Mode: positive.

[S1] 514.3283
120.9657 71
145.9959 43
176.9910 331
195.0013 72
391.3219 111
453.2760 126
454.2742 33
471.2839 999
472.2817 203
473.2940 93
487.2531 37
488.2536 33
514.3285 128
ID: Likely the lipid LPE O-20:2 (C25H50NO6P, [M+Na]+). This ion alone may not settle the call. Estimated probability 0.82. RT = 475 s.
Peak formulas, by exact mass: 514.3285 = C25H50NNaO6P+ precursor; 471.2839 = C23H45NaO6P+ (loss of C2H5N); 195.0013 = C3H9NaO6P+; 176.9910 = C3H7NaO5P+

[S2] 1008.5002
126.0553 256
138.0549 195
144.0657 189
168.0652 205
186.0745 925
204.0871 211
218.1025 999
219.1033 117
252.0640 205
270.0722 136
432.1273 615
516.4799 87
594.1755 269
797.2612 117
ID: By mass alone: 168.0652 C8H10NO3+, 144.0657 C6H10NO3+, 138.0549 C7H8NO2+, 126.0553 C6H8NO2+. RT = 501 s

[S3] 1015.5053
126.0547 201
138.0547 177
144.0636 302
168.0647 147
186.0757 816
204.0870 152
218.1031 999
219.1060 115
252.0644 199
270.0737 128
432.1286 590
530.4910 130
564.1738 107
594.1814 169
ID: By mass alone: 138.0547 C7H8NO2+, 126.0547 C6H8NO2+. RT = 513 s

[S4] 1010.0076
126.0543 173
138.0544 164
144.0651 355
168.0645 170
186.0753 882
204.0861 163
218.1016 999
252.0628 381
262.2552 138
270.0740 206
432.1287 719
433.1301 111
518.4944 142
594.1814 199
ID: By mass alone: 144.0651 C6H10NO3+, 138.0544 C7H8NO2+. RT = 516 s

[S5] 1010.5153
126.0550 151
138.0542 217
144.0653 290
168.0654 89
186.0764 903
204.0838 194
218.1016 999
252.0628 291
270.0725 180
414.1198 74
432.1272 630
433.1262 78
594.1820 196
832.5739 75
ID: By mass alone: 168.0654 C8H10NO3+, 144.0653 C6H10NO3+, 126.0550 C6H8NO2+. RT = 527 s

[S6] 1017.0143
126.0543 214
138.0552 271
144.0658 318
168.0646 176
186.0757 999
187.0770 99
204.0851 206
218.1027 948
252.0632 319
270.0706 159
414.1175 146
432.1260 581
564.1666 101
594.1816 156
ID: By mass alone: 144.0658 C6H10NO3+, 138.0552 C7H8NO2+. RT = 528 s

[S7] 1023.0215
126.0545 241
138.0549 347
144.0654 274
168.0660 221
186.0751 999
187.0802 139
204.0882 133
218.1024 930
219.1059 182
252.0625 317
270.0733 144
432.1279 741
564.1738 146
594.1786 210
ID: By mass alone: 144.0654 C6H10NO3+, 138.0549 C7H8NO2+, 126.0545 C6H8NO2+. RT = 529 s

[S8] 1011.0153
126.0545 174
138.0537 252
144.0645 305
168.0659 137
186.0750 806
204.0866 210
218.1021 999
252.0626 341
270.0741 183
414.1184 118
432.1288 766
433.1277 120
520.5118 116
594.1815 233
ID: By mass alone: 144.0645 C6H10NO3+, 126.0545 C6H8NO2+. RT = 532 s

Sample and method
Source given for the study: food metagenome
Mass spectrometer: maXis
Study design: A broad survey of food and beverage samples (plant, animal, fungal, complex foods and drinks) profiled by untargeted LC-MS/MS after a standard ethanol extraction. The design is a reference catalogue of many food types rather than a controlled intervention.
Sample: material: Scallops_cooked_NS_as_to_cooking_method; extract: ethanol-water (19:1); setting: solid material, frozen; method: C18 reverse phase UHPLC, ESI positive, Bruker maXis impact HD
Title: GFOP - Food - Beverage - Data set 1
Accession: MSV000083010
